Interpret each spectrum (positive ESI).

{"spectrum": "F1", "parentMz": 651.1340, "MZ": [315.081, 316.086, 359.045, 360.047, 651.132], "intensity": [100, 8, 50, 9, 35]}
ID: Tentative formulas, best first: C25H32O18P+ (score 0.23, explains 100%). Observed at 0.3 min.

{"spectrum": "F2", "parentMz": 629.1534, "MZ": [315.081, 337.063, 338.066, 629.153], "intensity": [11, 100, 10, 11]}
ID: Tentative formulas, best first: C30H29O15+ (score 0.28, explains 96%). Observed at 0.3 min.

{"spectrum": "F3", "parentMz": 160.0618, "MZ": [86.060, 88.041, 102.056, 114.056, 132.066, 160.062], "intensity": [8, 12, 6, 25, 100, 98], "annotation": ["C4H8NO+", "C3H6NO2+", "C4H8NO2+", "C5H8NO2+", "C5H10NO3+", "C6H10NO4+ precursor"]}
ID: Likely formula C6H9NO4 ([M+H]+, ion C6H10NO4+). Observed at 0.3 min.
Possible structures (probability): 2-(2-oxomorpholin-4-yl)acetic acid, O=C(O)CN1CCOC(=O)C1 as [M+H]+ (11%) | N-(2-hydroxyethyl)iminodiacetic acid, O=C(O)CN(CCO)CC(=O)O as [M+H-H2O]+ (7%) | other (82%)

{"spectrum": "F4", "parentMz": 160.0622, "MZ": [86.061, 88.040, 104.070, 114.056, 132.067, 133.069, 160.062], "intensity": [10, 12, 8, 30, 96, 7, 100], "annotation": ["C4H8NO+", "C3H6NO2+", "C4H10NO2+", "C5H8NO2+", "C5H10NO3+", "", "C6H10NO4+ precursor"]}
ID: Likely formula C6H9NO4 ([M+H]+, ion C6H10NO4+). Observed at 0.4 min.
Possible structures (probability): 2-(2-oxomorpholin-4-yl)acetic acid, O=C(O)CN1CCOC(=O)C1 as [M+H]+ (11%) | N-(2-hydroxyethyl)iminodiacetic acid, O=C(O)CN(CCO)CC(=O)O as [M+H-H2O]+ (7%) | other (82%)

{"spectrum": "F5", "parentMz": 160.0615, "MZ": [86.059, 88.039, 102.056, 114.055, 132.066, 145.037, 160.062], "intensity": [6, 6, 5, 34, 65, 3, 100], "annotation": ["C4H8NO+", "C3H6NO2+", "C4H8NO2+", "C5H8NO2+", "C5H10NO3+", "", "C6H10NO4+ precursor"]}
ID: Likely formula C6H9NO4 ([M+H]+, ion C6H10NO4+). Observed at 0.4 min.
Possible structures (probability): 2-(2-oxomorpholin-4-yl)acetic acid, O=C(O)CN1CCOC(=O)C1 as [M+H]+ (11%) | N-(2-hydroxyethyl)iminodiacetic acid, O=C(O)CN(CCO)CC(=O)O as [M+H-H2O]+ (7%) | other (82%)

{"spectrum": "F6", "parentMz": 294.1564, "MZ": [114.056, 132.066, 160.062, 161.065, 247.094], "intensity": [4, 39, 100, 7, 4], "annotation": ["C5H8NO2+", "C5H10NO3+", "C6H10NO4+", "", ""]}
ID: Likely formula C12H23NO7 ([M+H]+, ion C12H24NO7+). Likely class: Carboxylic acids and derivatives. Observed at 0.4 min.

{"spectrum": "F7", "parentMz": 294.1561, "MZ": [132.066, 160.062, 161.065], "intensity": [30, 100, 6], "annotation": ["C5H10NO3+", "C6H10NO4+", ""]}
ID: Likely formula C12H23NO7 ([M+H]+, ion C12H24NO7+). Likely class: Carboxylic acids and derivatives. Observed at 0.4 min.

{"spectrum": "F8", "parentMz": 294.1562, "MZ": [132.067, 160.062, 161.064, 247.094], "intensity": [26, 100, 4, 5], "annotation": ["C5H10NO3+", "C6H10NO4+", "", ""]}
ID: Likely formula C12H23NO7 ([M+H]+, ion C12H24NO7+). Likely class: Carboxylic acids and derivatives. Observed at 0.4 min.

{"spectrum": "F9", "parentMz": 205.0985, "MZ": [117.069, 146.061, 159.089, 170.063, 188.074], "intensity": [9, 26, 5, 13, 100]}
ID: Likely formula C11H12N2O2 ([M+H]+, ion C11H13N2O2+). Observed at 1.2 min.

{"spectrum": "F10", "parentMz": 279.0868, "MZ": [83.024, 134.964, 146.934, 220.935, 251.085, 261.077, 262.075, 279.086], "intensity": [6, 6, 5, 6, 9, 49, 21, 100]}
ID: Best ion formula, uncertain: C12H16NaO6+. This scan alone may not settle the call. Observed at 2.7 min.

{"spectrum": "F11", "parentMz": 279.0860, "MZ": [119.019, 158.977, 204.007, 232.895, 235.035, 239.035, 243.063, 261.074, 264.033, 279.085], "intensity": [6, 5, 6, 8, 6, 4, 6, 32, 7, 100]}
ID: Best ion formula, uncertain: C12H16NaO6+. This scan alone may not settle the call. Observed at 2.7 min.

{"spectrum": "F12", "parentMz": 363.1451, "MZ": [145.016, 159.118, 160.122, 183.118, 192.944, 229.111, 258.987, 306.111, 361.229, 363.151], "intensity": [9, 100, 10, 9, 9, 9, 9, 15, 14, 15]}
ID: Tentative formulas, best first: C20H19N4O3+ (score 0.10, explains 60%). Observed at 2.7 min.

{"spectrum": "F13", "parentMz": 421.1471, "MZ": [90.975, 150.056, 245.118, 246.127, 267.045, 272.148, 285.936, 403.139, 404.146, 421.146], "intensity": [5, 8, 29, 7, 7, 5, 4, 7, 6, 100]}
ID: Losses from the precursor: H2O to 403.139, C6H8O6 to 245.118. Observed at 2.8 min.

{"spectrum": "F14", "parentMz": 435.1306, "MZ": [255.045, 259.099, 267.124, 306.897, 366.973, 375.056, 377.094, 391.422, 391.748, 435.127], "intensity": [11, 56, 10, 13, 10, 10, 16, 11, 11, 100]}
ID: Best ion formula, uncertain: C19H24NaO10+. This scan alone may not settle the call. Observed at 2.8 min.

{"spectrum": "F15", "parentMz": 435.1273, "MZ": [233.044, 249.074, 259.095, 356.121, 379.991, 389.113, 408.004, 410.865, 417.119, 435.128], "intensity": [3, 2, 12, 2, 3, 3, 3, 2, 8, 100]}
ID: Best ion formula, uncertain: C19H24NaO10+. This scan alone may not settle the call. Observed at 2.8 min.

{"spectrum": "F16", "parentMz": 518.1136, "MZ": [203.038, 289.097, 297.060, 324.070, 325.074, 326.068, 342.081, 343.086, 344.080, 518.114], "intensity": [8, 3, 4, 63, 12, 19, 23, 7, 7, 100], "annotation": ["", "", "", "", "", "", "C18H14ClFN3O+", "", "", "C24H22ClFN3O7+ precursor"]}
ID: [M+H]+ of C24H21ClFN3O7; a weak lead is 1-hydroxymidazolam beta-glucuronide, O=C(O)C1OC(OCc2ncc3n2-c2ccc(Cl)cc2C(c2ccccc2F)=NC3)C(O)C(O)C1O or something close to it. Likely class: Benzodiazepines. Observed at 2.8 min.
Possible structures for C24H21ClFN3O7 [M+H]+ (probability): 1-hydroxymidazolam beta-glucuronide, O=C(O)C1OC(OCc2ncc3n2-c2ccc(Cl)cc2C(c2ccccc2F)=NC3)C(O)C(O)C1O (66%) | 4-hydroxymidazolam beta-glucuronide, Cc1ncc2n1-c1ccc(Cl)cc1C(c1ccccc1F)=NC2OC1OC(C(=O)O)C(O)C(O)C1O (5%) | other (29%)

{"spectrum": "F17", "parentMz": 395.1379, "MZ": [89.055, 117.072, 145.104, 173.094, 175.039, 191.108, 219.099, 332.996, 375.078, 377.119], "intensity": [5, 5, 13, 7, 9, 100, 13, 6, 7, 7], "annotation": ["", "", "", "", "C10H7O3+", "C12H15O2+", "", "", "", ""]}
ID: Ion formula C19H23O9+; adduct and structure open. This scan alone may not settle the call. Observed at 2.8 min.
Possible structures for C19H24O10 [M+H-H2O]+ (probability): CC(Cc1ccc(C(C)C(=O)OC2OC(C(=O)O)C(O)C(O)C2O)cc1)C(=O)O (13%) | other (87%)

{"spectrum": "F18", "parentMz": 518.1125, "MZ": [203.037, 297.060, 324.070, 325.032, 325.073, 326.068, 342.082, 343.078, 344.076, 518.115], "intensity": [10, 4, 81, 4, 16, 18, 31, 6, 8, 100], "annotation": ["", "", "", "", "", "", "C18H14ClFN3O+", "", "", "C24H22ClFN3O7+ precursor"]}
ID: [M+H]+ of C24H21ClFN3O7; a weak lead is 1-hydroxymidazolam beta-glucuronide, O=C(O)C1OC(OCc2ncc3n2-c2ccc(Cl)cc2C(c2ccccc2F)=NC3)C(O)C(O)C1O or something close to it. Likely class: Benzodiazepines. Observed at 2.8 min.
Possible structures for C24H21ClFN3O7 [M+H]+ (probability): 1-hydroxymidazolam beta-glucuronide, O=C(O)C1OC(OCc2ncc3n2-c2ccc(Cl)cc2C(c2ccccc2F)=NC3)C(O)C(O)C1O (65%) | 4-hydroxymidazolam beta-glucuronide, Cc1ncc2n1-c1ccc(Cl)cc1C(c1ccccc1F)=NC2OC1OC(C(=O)O)C(O)C(O)C1O (5%) | other (30%)

{"spectrum": "F19", "parentMz": 286.2030, "MZ": [85.029, 125.099, 144.105, 154.974, 227.131, 228.127, 240.906, 263.033, 263.909, 286.204], "intensity": [23, 5, 2, 2, 26, 2, 3, 2, 2, 100], "annotation": ["C4H5O2+", "", "", "", "C12H19O4+", "", "", "", "", "C15H28NO4+ precursor"]}
ID: Ion formula C15H28NO4+; adduct and structure open. This scan alone may not settle the call. Observed at 2.9 min.

{"spectrum": "F20", "parentMz": 585.2715, "MZ": [282.117, 285.124, 286.129, 287.136, 299.139, 300.142, 436.202, 568.245, 569.248, 585.274], "intensity": [4, 21, 12, 6, 28, 13, 4, 24, 15, 100], "annotation": ["", "", "C13H20NO6+", "", "C17H19N2O3+", "", "C28H26N3O2+", "C33H34N3O6+", "", "C33H37N4O6+ precursor"]}
ID: Best ion formula, uncertain: C33H37N4O6+. Likely class: Tetrapyrroles and derivatives. Observed at 2.9 min.
Possible structures for C33H36N4O6 [M+H]+ (probability): C=CC1=C(C)C(=O)NC1=Cc1[nH]c(Cc2[nH]c(C=C3NC(=O)C(C)=C3C=C)c(C)c2CCC(=O)O)c(CCC(=O)O)c1C (7%) | C=Cc1c(Cc2[nH]c(C=c3[nH]c(O)c(CCC(=O)O)c3=C)c(C)c2C=C)[nH]c(C=c2[nH]c(O)c(CCC(=O)O)c2=C)c1C (7%) | C=Cc1c(O)[nH]c(=Cc2[nH]c(Cc3[nH]c(C=c4[nH]c(O)c(C=C)c4=C)c(C)c3CCC(=O)O)c(CCC(=O)O)c2C)c1=C (6%) | other (80%)

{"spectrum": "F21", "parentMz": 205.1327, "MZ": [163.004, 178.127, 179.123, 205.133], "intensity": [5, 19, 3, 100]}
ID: Ion formula C10H18N2NaO+; adduct and structure open. Another ion of the same compound would help confirm this. Observed at 3.0 min.

{"spectrum": "F22", "parentMz": 464.1935, "MZ": [138.066, 203.071, 245.088, 288.160, 289.175, 290.167, 294.152, 464.196], "intensity": [4, 23, 4, 100, 11, 10, 4, 77], "annotation": ["", "C12H11O3+", "C7H17O9+", "C17H22NO3+", "", "", "", "C23H30NO9+ precursor"]}
ID: Likely formula C23H29NO9 ([M+H]+, ion C23H30NO9+). Likely class: Organooxygen compounds. This scan alone may not settle the call. Observed at 3.0 min.
Possible structures for C23H29NO9 [M+H]+ (probability): COc1cc(C=CC=CC(=O)N2CCCCC2)ccc1OC1OC(C(=O)O)C(O)C(O)C1O (in silico) (18%) | other (82%)

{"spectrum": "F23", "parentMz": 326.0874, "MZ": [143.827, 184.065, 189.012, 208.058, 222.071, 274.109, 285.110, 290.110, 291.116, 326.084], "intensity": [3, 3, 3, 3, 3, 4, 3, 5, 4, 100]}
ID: [M+H]+ of C18H13ClFN3; probably Midazolam, Cc1ncc2n1-c1ccc(Cl)cc1C(c1ccccc1F)=NC2 or a near isomer. Observed at 3.1 min.

{"spectrum": "F24", "parentMz": 648.3356, "MZ": [184.892, 297.160, 326.124, 472.304, 473.315, 563.274, 571.804, 619.543, 646.045, 648.335], "intensity": [8, 9, 6, 48, 9, 6, 5, 5, 7, 100], "annotation": ["", "", "", "C26H43NNaO5+", "C25H45O8+", "", "", "", "", "C32H51NNaO11+ precursor"]}
ID: Best ion formula, uncertain: C32H51NNaO11+. This scan alone may not settle the call. Observed at 3.5 min.

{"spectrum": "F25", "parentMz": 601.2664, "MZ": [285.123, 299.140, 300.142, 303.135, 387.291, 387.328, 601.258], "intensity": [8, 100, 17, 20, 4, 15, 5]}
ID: Likely formula C33H36N4O7 ([M+H]+, ion C33H37N4O7+). Likely class: Tetrapyrroles and derivatives. Observed at 3.6 min.

{"spectrum": "F26", "parentMz": 583.2563, "MZ": [232.982, 253.136, 269.131, 289.950, 297.122, 298.129, 299.136, 450.203, 565.245, 583.255], "intensity": [2, 3, 2, 2, 28, 7, 3, 2, 2, 100], "annotation": ["", "C16H17N2O+", "", "", "", "C14H20NO6+", "", "", "C33H33N4O5+", "C33H35N4O6+ precursor"]}
ID: Likely formula C33H34N4O6 ([M+H]+, ion C33H35N4O6+). Observed at 3.7 min.

{"spectrum": "F27", "parentMz": 450.3206, "MZ": [158.081, 175.150, 238.146, 296.750, 321.259, 339.269, 414.300, 414.329, 415.304, 432.315], "intensity": [20, 18, 12, 13, 20, 29, 100, 46, 82, 37], "annotation": ["C7H12NO3+", "C13H19+", "C13H20NO3+", "", "C24H33+", "C24H35O+", "C26H40NO3+", "", "", "C26H42NO4+"]}
ID: Likely formula C26H43NO5 ([M+H]+, ion C26H44NO5+). Likely class: Steroids and steroid derivatives. Observed at 3.7 min.
Possible structures for C26H43NO5 [M+H]+ (probability): glycodeoxycholic acid, CC(CCC(=O)NCC(=O)O)C1CCC2C3CCC4CC(O)CCC4(C)C3CC(O)C12C (30%) | Glycohyodeoxycholic acid, CC(CCC(=O)NCC(=O)O)C1CCC2C3CC(O)C4CC(O)CCC4(C)C3CCC12C (6%) | other (64%)

{"spectrum": "F28", "parentMz": 531.2209, "MZ": [192.970, 291.183, 309.184, 318.940, 355.188, 356.191, 414.307, 436.293, 485.217, 531.220], "intensity": [2, 3, 9, 2, 28, 6, 4, 2, 6, 100], "annotation": ["", "C14H27O6+", "", "", "C20H28NaO4+", "", "", "", "C25H34NaO8+", "C26H36NaO10+ precursor"]}
ID: Best ion formula, uncertain: C26H36NaO10+. Observed at 3.8 min.

{"spectrum": "F29", "parentMz": 450.3211, "MZ": [76.036, 181.009, 229.160, 233.190, 320.973, 327.100, 340.271, 414.300, 415.302, 450.325], "intensity": [9, 9, 9, 9, 10, 12, 16, 100, 42, 14], "annotation": ["", "", "C16H21O+", "C16H25O+", "", "", "", "C26H40NO3+", "", "C26H44NO5+ precursor"]}
ID: Tentatively glycodeoxycholic acid, CC(CCC(=O)NCC(=O)O)C1CCC2C3CCC4CC(O)CCC4(C)C3CC(O)C12C (C26H43NO5, [M+H]+). Likely class: Steroids and steroid derivatives. Observed at 3.8 min.
Possible structures for C26H43NO5 [M+H]+ (probability): glycodeoxycholic acid, CC(CCC(=O)NCC(=O)O)C1CCC2C3CCC4CC(O)CCC4(C)C3CC(O)C12C (56%) | Glycohyodeoxycholic acid, CC(CCC(=O)NCC(=O)O)C1CCC2C3CC(O)C4CC(O)CCC4(C)C3CCC12C (11%) | CC(CCC(=O)NCC(=O)O)C1CCC2C3C(O)CC4C(O)CCCC4(C)C3CCC12C (4%) | other (29%)

{"spectrum": "F30", "parentMz": 531.2210, "MZ": [99.984, 159.030, 260.877, 309.183, 317.257, 355.193, 356.193, 425.126, 449.771, 531.220], "intensity": [3, 3, 2, 6, 2, 34, 8, 3, 2, 100], "annotation": ["", "C6H7O5+", "", "", "", "", "", "", "", "C26H36NaO10+ precursor"]}
ID: Best ion formula, uncertain: C26H36NaO10+. Observed at 3.8 min.

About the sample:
Sample origin: Homo sapiens
MS platform: maXis
Preparation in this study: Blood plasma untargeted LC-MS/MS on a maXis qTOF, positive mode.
Run details: method: LC-MS/MS positive mode maXis; clinical group: before antibiotics; material: blood plasma; treatment: probe drugs (omeprazole, dextromethorphan, caffeine, midazolam); time: 030 min after dosing
Dataset: INN - Drug Metabolism Blood
